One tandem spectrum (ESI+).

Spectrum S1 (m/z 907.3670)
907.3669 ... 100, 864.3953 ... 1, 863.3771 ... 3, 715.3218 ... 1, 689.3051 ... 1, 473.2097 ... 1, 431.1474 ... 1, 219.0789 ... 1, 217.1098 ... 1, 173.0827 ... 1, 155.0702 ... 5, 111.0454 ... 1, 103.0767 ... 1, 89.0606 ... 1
Precursor loses CO2 to 863.3771. Fragments with one fitting formula: 89.0606 C4H9O2+. Observed at 5.4 min.

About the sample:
Organism or sample type: Homo sapiens
Acquired on: Q Exactive
Preparation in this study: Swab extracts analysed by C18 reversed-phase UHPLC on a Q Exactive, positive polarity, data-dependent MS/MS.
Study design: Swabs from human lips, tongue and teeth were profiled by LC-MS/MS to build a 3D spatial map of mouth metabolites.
Material: mouth swab
Method: C18 RP-UHPLC, Q Exactive, positive mode
Study: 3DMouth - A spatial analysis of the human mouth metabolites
